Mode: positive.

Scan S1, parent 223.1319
peak(223.1323, 0.566) C13H19O3+ precursor
peak(205.1224, 1.000) C13H17O2+ (loss of H2O)
peak(181.0330, 0.042)
peak(177.0529, 0.125)
peak(149.0582, 0.043)
peak(149.0236, 0.281)
peak(148.0516, 0.077)
peak(121.0648, 0.075) C8H9O+ (loss of C5H10O2)
peak(121.0294, 0.080) C7H5O2+ (loss of C6H14O)
peak(120.0568, 0.045)
peak(119.0478, 0.050)
peak(98.9762, 0.039)
peak(93.0717, 0.061)
peak(79.0536, 0.055) C6H7+ (loss of C7H12O3)
-> C13H19O3+; most likely C13H18O3 as [M+H]+. No structure assigned. RT 3.7 min.

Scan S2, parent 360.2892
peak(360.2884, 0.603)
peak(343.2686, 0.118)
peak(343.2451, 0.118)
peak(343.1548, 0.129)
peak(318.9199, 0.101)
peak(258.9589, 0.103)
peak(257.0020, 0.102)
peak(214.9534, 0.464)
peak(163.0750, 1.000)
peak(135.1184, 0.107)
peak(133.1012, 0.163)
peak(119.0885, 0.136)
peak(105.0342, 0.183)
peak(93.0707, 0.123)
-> Tentative composition C23H38NO2+. RT 3.7 min.

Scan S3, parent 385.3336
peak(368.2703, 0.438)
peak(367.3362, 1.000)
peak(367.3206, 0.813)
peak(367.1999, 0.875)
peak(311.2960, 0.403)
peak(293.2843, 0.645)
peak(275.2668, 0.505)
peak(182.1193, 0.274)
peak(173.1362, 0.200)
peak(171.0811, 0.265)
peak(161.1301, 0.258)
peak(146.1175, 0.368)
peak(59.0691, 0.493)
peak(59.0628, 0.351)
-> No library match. No formula scored well. RT 3.7 min.

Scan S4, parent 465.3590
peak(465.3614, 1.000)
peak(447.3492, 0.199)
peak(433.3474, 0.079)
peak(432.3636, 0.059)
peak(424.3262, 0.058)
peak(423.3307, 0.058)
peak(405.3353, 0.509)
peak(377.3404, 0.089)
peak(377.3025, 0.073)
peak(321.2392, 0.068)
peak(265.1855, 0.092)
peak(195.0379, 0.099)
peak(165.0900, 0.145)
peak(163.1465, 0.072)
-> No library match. Formula candidates: C28H49O5+ (33% of fragment height). If C28H49O5+: fragments: 447.3492 C28H47O4+, 405.3353 C26H45O3+, 377.3404 C25H45O2+. Losses from the precursor: H2O to 447.3492. RT 3.7 min.

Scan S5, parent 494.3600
peak(494.3608, 1.000) C25H53NO6P+ precursor
peak(477.3650, 0.053)
peak(476.3450, 0.057)
peak(453.3205, 0.064)
peak(434.2949, 0.008)
peak(420.3252, 0.066) C22H47NO4P+ (loss of C3H6O2)
peak(374.2764, 0.031)
peak(340.3818, 0.022)
peak(340.3571, 0.120) C22H46NO+ (loss of C3H7O5P)
peak(323.2155, 0.022)
peak(322.3458, 0.240) C22H44N+ (loss of C3H9O6P)
peak(309.1510, 0.014)
peak(155.0087, 0.020)
peak(153.0544, 0.010) C8H9O3+
-> Likely the lipid LPE O-20:1 (C25H52NO6P, [M+H]+). RT 3.7 min.

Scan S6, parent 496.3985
peak(478.4046, 0.121)
peak(468.3796, 0.085)
peak(461.3616, 1.000) C29H49O4+ (loss of H2O + NH3)
peak(455.3432, 0.122)
peak(450.3683, 0.199)
peak(434.3692, 0.119)
peak(422.3729, 0.261)
peak(419.3512, 0.464) C27H47O3+ (loss of C2H7NO2)
peak(418.3389, 0.080)
peak(401.3486, 0.094)
peak(380.3617, 0.146)
peak(364.3289, 0.097)
peak(183.0655, 0.171) C9H11O4+
peak(153.0538, 0.211)
-> Tentative composition C29H54NO5+. RT 3.7 min.

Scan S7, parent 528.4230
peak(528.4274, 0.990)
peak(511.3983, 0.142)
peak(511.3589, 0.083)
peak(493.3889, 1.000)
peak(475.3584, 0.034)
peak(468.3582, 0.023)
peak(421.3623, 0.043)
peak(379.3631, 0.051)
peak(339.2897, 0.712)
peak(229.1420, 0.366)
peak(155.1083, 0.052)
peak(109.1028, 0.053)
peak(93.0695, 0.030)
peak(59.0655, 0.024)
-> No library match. No formula scored well. Losses from the precursor: NH3 to 511.3983, H2O + NH3 to 493.3889. RT 3.8 min.

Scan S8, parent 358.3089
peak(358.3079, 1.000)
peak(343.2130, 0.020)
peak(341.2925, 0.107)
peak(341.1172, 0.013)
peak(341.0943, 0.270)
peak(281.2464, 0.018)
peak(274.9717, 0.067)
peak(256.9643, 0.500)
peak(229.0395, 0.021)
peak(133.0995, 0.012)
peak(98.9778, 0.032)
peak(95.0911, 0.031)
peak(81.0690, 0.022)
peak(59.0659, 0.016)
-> Ion formula C22H41NNaO+; adduct and structure open. Another ion of the same compound would help confirm this. RT 3.8 min.

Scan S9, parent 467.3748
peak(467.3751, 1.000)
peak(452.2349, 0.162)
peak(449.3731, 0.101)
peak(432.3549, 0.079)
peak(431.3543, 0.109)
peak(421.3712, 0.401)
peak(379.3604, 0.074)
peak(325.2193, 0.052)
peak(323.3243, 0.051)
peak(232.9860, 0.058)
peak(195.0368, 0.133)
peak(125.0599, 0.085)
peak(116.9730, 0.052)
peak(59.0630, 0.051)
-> Tentative composition C28H51O5+. A better scan would help confirm this. RT 3.8 min.

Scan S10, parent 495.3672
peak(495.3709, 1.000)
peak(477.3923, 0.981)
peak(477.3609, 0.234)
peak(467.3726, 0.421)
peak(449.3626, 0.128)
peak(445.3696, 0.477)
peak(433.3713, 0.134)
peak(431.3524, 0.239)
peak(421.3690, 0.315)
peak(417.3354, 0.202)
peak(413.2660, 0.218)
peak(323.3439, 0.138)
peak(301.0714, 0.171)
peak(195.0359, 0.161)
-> Tentative composition C29H51O6+. A better scan would help confirm this. RT 3.8 min.

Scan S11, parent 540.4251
peak(540.4279, 1.000) C31H58NO6+ precursor
peak(523.3994, 0.093) C31H55O6+ (loss of NH3)
peak(523.3652, 0.050)
peak(522.3611, 0.029)
peak(505.3893, 0.265) C31H53O5+ (loss of H2O + NH3)
peak(477.3960, 0.044) C30H53O4+ (loss of CH5NO2)
peak(340.3213, 0.146) C21H42NO2+
peak(339.2886, 0.063) C21H39O3+
peak(283.2620, 0.043)
peak(253.1058, 0.056)
peak(241.1448, 0.044) C13H21O4+
peak(195.0380, 0.060)
peak(191.1058, 0.040)
peak(165.0900, 0.042)
-> Tentative composition C31H58NO6+. RT 3.8 min.

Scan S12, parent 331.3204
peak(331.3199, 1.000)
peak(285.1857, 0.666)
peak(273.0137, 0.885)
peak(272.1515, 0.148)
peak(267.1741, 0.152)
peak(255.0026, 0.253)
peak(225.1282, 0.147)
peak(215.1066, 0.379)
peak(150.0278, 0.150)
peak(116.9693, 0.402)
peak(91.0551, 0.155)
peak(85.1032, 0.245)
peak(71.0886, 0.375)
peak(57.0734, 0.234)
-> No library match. No formula scored well. By mass alone: 91.0551 C7H7+. Commonly read as 91.0551 (benzyl or tropylium), though other structures fit. RT 3.8 min.

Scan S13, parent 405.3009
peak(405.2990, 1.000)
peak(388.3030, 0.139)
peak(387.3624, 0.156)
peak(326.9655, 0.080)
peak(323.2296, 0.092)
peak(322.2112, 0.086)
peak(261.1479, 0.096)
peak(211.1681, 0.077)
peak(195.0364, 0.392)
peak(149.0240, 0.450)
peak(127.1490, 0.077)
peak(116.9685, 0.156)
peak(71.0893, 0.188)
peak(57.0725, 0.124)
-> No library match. No formula scored well. By mass alone: 127.1490 C9H19+. RT 3.8 min.

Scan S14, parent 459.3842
peak(459.3824, 1.000) C30H51O3+ precursor
peak(442.3351, 0.029)
peak(441.3661, 0.068)
peak(441.3295, 0.034)
peak(428.3669, 0.064) C29H48O2+•
peak(427.3562, 0.406) C29H47O2+ (loss of CH4O)
peak(426.3163, 0.028)
peak(424.3284, 0.057)
peak(381.3155, 0.034) C27H41O+ (loss of C3H10O2)
peak(205.1199, 0.072)
peak(203.1066, 0.029) C13H15O2+
peak(165.0913, 0.256) C10H13O2+
peak(69.0731, 0.044)
peak(59.0629, 0.033)
-> Tentative composition C30H51O3+. RT 3.8 min.
Candidates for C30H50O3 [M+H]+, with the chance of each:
  CC(=O)C(C)CCCC(C)CCCC(C)CCCC1(C)CCc2c(C)c(O)c(C)c(C)c2O1: 0.31
  COc1c(C)c(C)c2c(c1C)C(=O)CC(C)(CCCC(C)CCCC(C)CCCC(C)C)O2: 0.04
  other: 0.65

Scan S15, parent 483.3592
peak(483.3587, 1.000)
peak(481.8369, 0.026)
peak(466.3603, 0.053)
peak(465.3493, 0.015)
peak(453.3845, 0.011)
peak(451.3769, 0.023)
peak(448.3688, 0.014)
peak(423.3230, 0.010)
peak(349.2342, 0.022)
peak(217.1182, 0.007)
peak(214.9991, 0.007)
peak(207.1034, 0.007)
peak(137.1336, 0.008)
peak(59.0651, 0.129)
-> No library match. No formula scored well. Losses from the precursor: H2O to 465.3493. By mass alone: 137.1336 C10H17+. RT 3.8 min.

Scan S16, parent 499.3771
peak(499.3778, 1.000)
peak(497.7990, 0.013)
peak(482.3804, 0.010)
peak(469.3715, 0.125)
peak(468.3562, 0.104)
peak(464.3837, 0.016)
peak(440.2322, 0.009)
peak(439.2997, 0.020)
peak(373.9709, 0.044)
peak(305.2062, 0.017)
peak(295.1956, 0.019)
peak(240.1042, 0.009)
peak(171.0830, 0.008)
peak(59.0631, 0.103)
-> Tentative composition C30H52NaO4+. Another ion of the same compound would help confirm this. RT 3.8 min.

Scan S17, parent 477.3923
peak(477.3931, 1.000) C30H53O4+ precursor
peak(459.3845, 0.078) C30H51O3+ (loss of H2O)
peak(459.3440, 0.016)
peak(445.3683, 0.149) C29H49O3+ (loss of CH4O)
peak(427.3583, 0.039) C29H47O2+ (loss of CH6O2)
peak(417.3745, 0.062) C28H49O2+ (loss of C2H4O2)
peak(417.1563, 0.021)
peak(347.3322, 0.048) C24H43O+ (loss of C6H10O3)
peak(319.2991, 0.032) C22H39O+ (loss of C8H14O3)
peak(195.0357, 0.033)
peak(177.0888, 0.026)
peak(139.0753, 0.063) C8H11O2+
peak(127.0755, 0.024) C7H11O2+
peak(59.0637, 0.052)
-> Tentative composition C30H53O4+. RT 3.9 min.

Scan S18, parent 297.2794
peak(297.2805, 1.000) C19H37O2+ precursor
peak(265.2525, 0.764) C18H33O+ (loss of CH4O)
peak(255.1338, 0.105)
peak(247.2414, 0.544) C18H31+ (loss of CH6O2)
peak(163.1478, 0.138) C12H19+ (loss of C7H18O2)
peak(149.1328, 0.178) C11H17+ (loss of C8H20O2)
peak(135.1156, 0.150)
peak(123.1170, 0.100) C9H15+ (loss of C10H22O2)
peak(121.1021, 0.109) C9H13+ (loss of C10H24O2)
peak(109.1017, 0.111) C8H13+ (loss of C11H24O2)
peak(95.0868, 0.145)
peak(93.0701, 0.148) C7H9+
peak(69.0720, 0.096)
peak(59.0640, 0.112)
-> Ion formula C19H37O2+; adduct and structure open. RT 3.9 min.

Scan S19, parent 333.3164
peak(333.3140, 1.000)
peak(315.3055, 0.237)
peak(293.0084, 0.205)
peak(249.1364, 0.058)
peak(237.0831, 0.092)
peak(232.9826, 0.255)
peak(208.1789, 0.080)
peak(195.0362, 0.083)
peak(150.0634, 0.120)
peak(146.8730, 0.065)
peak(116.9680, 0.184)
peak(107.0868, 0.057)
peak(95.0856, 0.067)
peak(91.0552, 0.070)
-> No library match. No formula scored well. Losses from the precursor: H2O to 315.3055. By mass alone: 95.0856 C7H11+, 91.0552 C7H7+. Commonly read as 91.0552 (benzyl or tropylium), though other structures fit. RT 3.9 min.

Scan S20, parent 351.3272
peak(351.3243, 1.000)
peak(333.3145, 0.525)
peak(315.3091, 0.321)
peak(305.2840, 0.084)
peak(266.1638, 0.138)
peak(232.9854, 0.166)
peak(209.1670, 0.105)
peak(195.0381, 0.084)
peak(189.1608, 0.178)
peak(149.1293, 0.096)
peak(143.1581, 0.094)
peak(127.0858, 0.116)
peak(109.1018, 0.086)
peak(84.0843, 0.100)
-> Tentative composition C23H43O2+. A better scan would help confirm this. RT 3.9 min.

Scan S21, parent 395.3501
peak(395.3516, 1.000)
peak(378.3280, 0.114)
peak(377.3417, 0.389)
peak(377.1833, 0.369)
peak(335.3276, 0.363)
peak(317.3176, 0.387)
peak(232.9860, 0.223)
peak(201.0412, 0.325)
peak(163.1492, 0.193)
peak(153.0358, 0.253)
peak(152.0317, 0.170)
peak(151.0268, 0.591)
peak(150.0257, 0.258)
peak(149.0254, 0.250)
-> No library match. No formula scored well. Losses from the precursor: H2O to 377.3417. By mass alone: 163.1492 C12H19+. RT 3.9 min.

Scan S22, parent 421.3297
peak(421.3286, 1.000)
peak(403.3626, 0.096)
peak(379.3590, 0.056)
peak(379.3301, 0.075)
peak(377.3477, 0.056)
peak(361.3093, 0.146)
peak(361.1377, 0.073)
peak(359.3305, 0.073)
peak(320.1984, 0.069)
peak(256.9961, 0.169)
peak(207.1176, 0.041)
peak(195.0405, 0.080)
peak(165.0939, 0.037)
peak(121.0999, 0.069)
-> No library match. No formula scored well. Losses from the precursor: C2H4O2 to 361.3093. RT 3.9 min.

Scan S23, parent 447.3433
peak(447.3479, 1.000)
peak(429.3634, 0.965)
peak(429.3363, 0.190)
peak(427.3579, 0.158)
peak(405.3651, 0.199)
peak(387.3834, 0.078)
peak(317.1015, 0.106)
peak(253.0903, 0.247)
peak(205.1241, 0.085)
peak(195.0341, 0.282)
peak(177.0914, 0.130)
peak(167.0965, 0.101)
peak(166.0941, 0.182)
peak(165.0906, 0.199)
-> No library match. No formula scored well. RT 3.9 min.

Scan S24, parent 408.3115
peak(391.2842, 0.318) C24H39O4+ (loss of NH3)
peak(279.1591, 0.092) C16H23O4+ (loss of C8H19N)
peak(261.1481, 0.033)
peak(167.0338, 0.166) C8H7O4+
peak(149.0235, 1.000) C8H5O3+
peak(113.1336, 0.035)
peak(71.0876, 0.038)
peak(57.0731, 0.028)
-> C24H42NO4+; most likely C24H38O4 as [M+NH4]+. No structure assigned. Likely class: Benzene and substituted derivatives. RT 4.0 min.
Candidates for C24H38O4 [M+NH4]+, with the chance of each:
  Bis(2-ethylhexyl) terephthalate, CCCCC(CC)COC(=O)c1ccc(C(=O)OCC(CC)CCCC)cc1: 0.30
  bis(2-ethylhexyl) benzene-1,3-dicarboxylate, CCCCC(CC)COC(=O)c1cccc(C(=O)OCC(CC)CCCC)c1: 0.09
  dioctyl benzene-1,4-dicarboxylate, CCCCCCCCOC(=O)c1ccc(C(=O)OCCCCCCCC)cc1: 0.06
  bis(6-methylheptyl) benzene-1,3-dicarboxylate, CC(C)CCCCCOC(=O)c1cccc(C(=O)OCCCCCC(C)C)c1: 0.04
  dioctyl benzene-1,3-dicarboxylate, CCCCCCCCOC(=O)c1cccc(C(=O)OCCCCCCCC)c1: 0.04
  other: 0.47

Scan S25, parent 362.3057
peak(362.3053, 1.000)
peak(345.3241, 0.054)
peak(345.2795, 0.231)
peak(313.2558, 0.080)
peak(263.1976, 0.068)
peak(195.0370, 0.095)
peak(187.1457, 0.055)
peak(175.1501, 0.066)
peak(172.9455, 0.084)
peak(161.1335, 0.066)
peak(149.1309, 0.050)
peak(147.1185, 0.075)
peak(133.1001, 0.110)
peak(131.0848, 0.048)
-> Ion formula C23H40NO2+; adduct and structure open. RT 4.1 min.

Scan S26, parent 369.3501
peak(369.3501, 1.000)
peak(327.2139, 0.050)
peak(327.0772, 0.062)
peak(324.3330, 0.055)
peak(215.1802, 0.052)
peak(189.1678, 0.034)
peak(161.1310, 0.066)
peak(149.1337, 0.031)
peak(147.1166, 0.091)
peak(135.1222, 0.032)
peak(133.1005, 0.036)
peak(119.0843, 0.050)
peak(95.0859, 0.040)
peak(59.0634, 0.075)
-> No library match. No formula scored well. By mass alone: 149.1337 C11H17+, 147.1166 C11H15+, 95.0859 C7H11+. RT 4.1 min.

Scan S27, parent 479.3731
peak(479.3730, 1.000) C29H51O5+ precursor
peak(462.3674, 0.113)
peak(461.3626, 0.224) C29H49O4+ (loss of H2O)
peak(419.3518, 0.428) C27H47O3+ (loss of C2H4O2)
peak(391.3211, 0.069) C25H43O3+ (loss of C4H8O2)
peak(321.2429, 0.066) C20H33O3+ (loss of C9H18O2)
peak(307.2274, 0.066) C19H31O3+ (loss of C10H20O2)
peak(293.2108, 0.065) C18H29O3+ (loss of C11H22O2)
peak(279.1960, 0.067) C17H27O3+
peak(265.1799, 0.055) C16H25O3+
peak(251.1629, 0.047)
peak(165.0909, 0.070) C10H13O2+
peak(153.0547, 0.186) C8H9O3+
peak(151.0757, 0.055) C9H11O2+
-> C29H51O5+; most likely C29H50O5 as [M+H]+. No structure assigned. RT 4.1 min.

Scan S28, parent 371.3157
peak(371.3157, 0.509) C22H43O4+ precursor
peak(329.0066, 0.073)
peak(310.9962, 0.044)
peak(259.1900, 0.242) C14H27O4+ (*OC(=O)CCCCC(=O)OCC(CC)CCCC)
peak(241.1804, 0.195) C14H25O3+ (*C(=O)CCCCC(=O)OCC(CC)CCCC)
peak(195.0356, 0.302)
peak(147.0652, 0.271) C6H11O4+
peak(129.0550, 1.000) C6H9O3+
peak(116.9684, 0.147)
peak(111.0447, 0.217) C6H7O2+
peak(101.0607, 0.167) C5H9O2+
peak(83.0508, 0.040)
peak(71.0878, 0.062)
peak(57.0741, 0.047)
-> [M+H]+ of C22H42O4, probably Di(2-ethylhexyl) adipate, CCCCC(CC)COC(=O)CCCCC(=O)OCC(CC)CCCC. Likely class: Fatty Acyls. RT 4.1 min.
Candidates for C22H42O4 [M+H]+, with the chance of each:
  Di(2-ethylhexyl) adipate, CCCCC(CC)COC(=O)CCCCC(=O)OCC(CC)CCCC: 0.76
  Dioctyl adipate, CCCCCCCCOC(=O)CCCCC(=O)OCCCCCCCC: 0.05
  other: 0.19

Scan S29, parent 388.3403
peak(371.3153, 1.000) C22H43O4+ (loss of NH3)
peak(371.2267, 0.024)
peak(371.0530, 0.086)
peak(259.1899, 0.278) C14H27O4+ (*OC(=O)CCCCC(=O)OCC(CC)CCCC)
peak(241.1789, 0.213)
peak(195.0358, 0.447)
peak(147.0650, 0.253) C6H11O4+
peak(129.0547, 0.862) C6H9O3+
peak(116.9684, 0.151)
peak(111.0446, 0.169) C6H7O2+
peak(101.0607, 0.134) C5H9O2+
peak(83.0509, 0.030)
peak(71.0877, 0.056)
peak(57.0735, 0.041)
-> [M+NH4]+ of C22H42O4, probably Di(2-ethylhexyl) adipate, CCCCC(CC)COC(=O)CCCCC(=O)OCC(CC)CCCC. Likely class: Fatty Acyls. RT 4.1 min.
Candidates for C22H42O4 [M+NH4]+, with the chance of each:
  Di(2-ethylhexyl) adipate, CCCCC(CC)COC(=O)CCCCC(=O)OCC(CC)CCCC: 0.83
  Dioctyl adipate, CCCCCCCCOC(=O)CCCCC(=O)OCCCCCCCC: 0.07
  other: 0.10

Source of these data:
Species: Homo sapiens
This injection: method: QTOF positive mode; material: white subcutaneous adipose tissue
Project: Metabolomics Workbench ST000662 - GNPS - Lipidomics of hormone-sensitive lipase variants
